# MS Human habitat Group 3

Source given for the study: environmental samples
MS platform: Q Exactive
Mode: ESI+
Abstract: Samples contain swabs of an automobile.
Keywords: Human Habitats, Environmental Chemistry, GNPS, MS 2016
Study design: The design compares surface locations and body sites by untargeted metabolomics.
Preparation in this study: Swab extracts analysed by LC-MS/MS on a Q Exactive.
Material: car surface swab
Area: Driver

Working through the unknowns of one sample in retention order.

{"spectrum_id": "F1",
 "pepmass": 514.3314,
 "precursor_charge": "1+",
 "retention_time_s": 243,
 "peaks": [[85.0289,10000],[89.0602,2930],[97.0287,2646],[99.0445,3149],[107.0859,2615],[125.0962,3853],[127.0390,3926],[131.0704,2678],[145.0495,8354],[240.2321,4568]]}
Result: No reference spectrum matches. Ranked ion formulas (unconfirmed): C27H49NO6P+ (score 0.18, explains 92%). Small ions: 131.0704 C6H11O3+, 127.0390 C6H7O3+, 107.0859 C8H11+, 99.0445 C5H7O2+, 97.0287 C5H5O2+, 89.0602 C4H9O2+, 85.0289 C4H5O2+. Commonly read as 89.0602 (polyethylene glycol unit), though other structures fit.

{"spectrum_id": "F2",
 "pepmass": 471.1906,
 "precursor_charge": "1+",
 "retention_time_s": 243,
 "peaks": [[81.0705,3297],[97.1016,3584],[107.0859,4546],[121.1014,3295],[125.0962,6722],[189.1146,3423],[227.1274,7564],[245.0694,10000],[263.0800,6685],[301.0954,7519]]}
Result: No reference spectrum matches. No formula scored well. Small ions: 121.1014 C9H13+, 107.0859 C8H11+, 97.1016 C7H13+, 81.0705 C6H9+.

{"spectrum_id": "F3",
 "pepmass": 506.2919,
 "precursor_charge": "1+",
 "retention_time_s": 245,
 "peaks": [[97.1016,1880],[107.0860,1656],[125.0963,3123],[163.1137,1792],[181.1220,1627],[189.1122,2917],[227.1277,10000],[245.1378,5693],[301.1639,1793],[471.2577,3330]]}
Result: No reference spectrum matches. Ranked ion formulas (unconfirmed): C28H44NO5S+ (score 0.47, explains 95%). Small ions: 107.0860 C8H11+, 97.1016 C7H13+.

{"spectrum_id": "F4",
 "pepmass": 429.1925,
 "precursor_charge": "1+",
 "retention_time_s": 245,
 "peaks": [[99.0444,318],[105.0703,443,"C8H9+"],[107.0858,302],[123.0807,349],[125.0963,395],[133.0649,10000,"C9H9O+"],[134.0682,1083],[279.1227,312],[377.2698,383],[395.2822,317]]}
Result: Tentative composition C24H29O7+.

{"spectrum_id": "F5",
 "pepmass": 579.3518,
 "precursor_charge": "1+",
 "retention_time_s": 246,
 "peaks": [[81.0704,1006,"C6H9+"],[89.0602,2312,"C4H9O2+"],[95.0499,1032,"C6H7O+"],[97.1018,1045,"C7H13+"],[123.0805,1146],[125.0962,2048],[133.0862,1436],[227.1256,987,"C10H20NaO4+"],[463.2674,1097,"C24H40NaO7+"],[579.3530,10000,"C30H52NaO9+ (precursor)"]]}
Result: Tentative composition C30H52NaO9+. Another ion of the same compound would help confirm this.

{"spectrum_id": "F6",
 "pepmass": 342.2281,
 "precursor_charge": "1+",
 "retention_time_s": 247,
 "peaks": [[76.0400,4341,"C2H6NO2+"],[83.0861,3635,"C6H11+"],[95.0860,10000,"C7H11+"],[97.1017,4150,"C7H13+"],[107.0859,4832,"C8H11+"],[109.1015,4207,"C8H13+"],[123.0805,4504],[125.0962,7222],[189.1122,9331,"C9H17O4+"],[249.1846,6089,"C16H25O2+ (C2H7NO3 lost)"]]}
Result: A weak lead: FA 16:2;O2 amide of glycine, C18H31NO5, [M+H]+.

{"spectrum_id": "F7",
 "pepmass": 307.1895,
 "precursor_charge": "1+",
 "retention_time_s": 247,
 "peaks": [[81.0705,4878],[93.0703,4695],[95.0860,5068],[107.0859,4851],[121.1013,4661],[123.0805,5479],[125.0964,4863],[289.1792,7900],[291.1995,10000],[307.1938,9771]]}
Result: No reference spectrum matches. No formula scored well. Mass differences fit H2O to 289.1792. Small ions: 121.1013 C9H13+, 107.0859 C8H11+, 95.0860 C7H11+, 93.0703 C7H9+, 81.0705 C6H9+.

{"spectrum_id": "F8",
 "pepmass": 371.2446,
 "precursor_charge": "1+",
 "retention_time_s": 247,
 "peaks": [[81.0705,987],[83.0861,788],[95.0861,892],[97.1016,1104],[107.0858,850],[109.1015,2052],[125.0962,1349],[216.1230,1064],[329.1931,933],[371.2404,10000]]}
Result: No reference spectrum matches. Ranked ion formulas (unconfirmed): C21H31N4O2+ (score 0.11, explains 80%). Small ions: 109.1015 C8H13+, 107.0858 C8H11+, 97.1016 C7H13+, 95.0861 C7H11+, 83.0861 C6H11+, 81.0705 C6H9+.

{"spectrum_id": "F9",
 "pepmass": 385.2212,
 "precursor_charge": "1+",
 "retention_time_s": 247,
 "peaks": [[81.0704,3518,"C6H9+"],[83.0861,4365,"C6H11+"],[95.0860,10000,"C7H11+"],[97.1016,5215,"C7H13+"],[107.0858,3660,"C8H11+"],[109.1015,3494,"C8H13+"],[125.0962,7490],[189.1118,4758,"C9H17O4+"],[227.1272,2983,"C12H19O4+"],[385.2207,6362,"C20H33O7+ (precursor)"]]}
Result: Tentative composition C20H33O7+. Another ion of the same compound would help confirm this.

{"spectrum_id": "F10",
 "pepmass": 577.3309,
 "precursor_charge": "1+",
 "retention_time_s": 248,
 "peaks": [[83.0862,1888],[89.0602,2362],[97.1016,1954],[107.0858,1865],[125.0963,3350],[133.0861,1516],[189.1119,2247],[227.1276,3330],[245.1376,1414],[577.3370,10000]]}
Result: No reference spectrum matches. No formula scored well. Small ions: 107.0858 C8H11+, 97.1016 C7H13+, 89.0602 C4H9O2+, 83.0862 C6H11+. Commonly read as 89.0602 (polyethylene glycol unit), though other structures fit.

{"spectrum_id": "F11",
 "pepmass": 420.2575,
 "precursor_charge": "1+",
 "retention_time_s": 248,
 "peaks": [[83.0860,3994,"C6H11+"],[95.0860,6909,"C7H11+"],[97.1016,4080,"C7H13+"],[109.1016,3584,"C8H13+"],[114.0916,6855],[125.0962,6514],[189.1121,5942,"C9H17O4+"],[213.1119,4304,"C11H17O4+"],[227.1276,9810,"C12H19O4+"],[385.2220,10000,"C20H33O7+ (H2O + NH3 lost)"]]}
Result: Tentative composition C20H38NO8+. A better scan would help confirm this.

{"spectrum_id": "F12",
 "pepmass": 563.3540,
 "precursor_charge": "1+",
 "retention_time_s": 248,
 "peaks": [[81.0704,3909,"C6H9+"],[89.0601,9296],[95.0859,4294,"C7H11+"],[97.1016,5732,"C7H13+"],[107.0858,4168,"C8H11+"],[125.0962,10000],[133.0861,5244],[189.1134,3836],[245.1391,3788,"C12H21O5+"],[387.2388,4688,"C20H35O7+"]]}
Result: Tentative composition C30H52NaO8+. Another ion of the same compound would help confirm this.

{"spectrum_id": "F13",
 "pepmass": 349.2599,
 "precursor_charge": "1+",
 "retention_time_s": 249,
 "peaks": [[81.0704,3923,"C6H9+"],[93.0703,2514,"C7H9+"],[95.0858,2361,"C7H11+"],[97.0653,2420,"C6H9O+"],[99.0445,2685,"C5H7O2+"],[99.0809,5277,"C6H11O+"],[107.0858,2399,"C8H11+"],[109.0650,2057,"C7H9O+"],[115.0757,3671,"C6H11O2+"],[157.1223,10000,"C9H17O2+"]]}
Result: Tentative composition C18H37O6+. Another ion of the same compound would help confirm this.

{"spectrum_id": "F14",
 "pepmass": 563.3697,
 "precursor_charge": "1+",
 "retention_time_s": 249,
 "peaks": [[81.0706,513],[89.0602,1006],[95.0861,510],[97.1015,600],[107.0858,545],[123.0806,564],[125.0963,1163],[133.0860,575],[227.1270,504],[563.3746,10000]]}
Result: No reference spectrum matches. No formula scored well. Small ions: 107.0858 C8H11+, 97.1015 C7H13+, 95.0861 C7H11+, 89.0602 C4H9O2+, 81.0706 C6H9+. Commonly read as 89.0602 (polyethylene glycol unit), though other structures fit.

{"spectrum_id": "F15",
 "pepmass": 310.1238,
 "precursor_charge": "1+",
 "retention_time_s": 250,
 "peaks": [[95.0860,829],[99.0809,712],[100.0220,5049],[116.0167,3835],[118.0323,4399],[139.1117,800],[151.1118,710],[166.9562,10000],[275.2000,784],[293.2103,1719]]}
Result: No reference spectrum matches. No formula scored well. Small ions: 151.1118 C10H15O+, 139.1117 C9H15O+, 99.0809 C6H11O+, 95.0860 C7H11+.
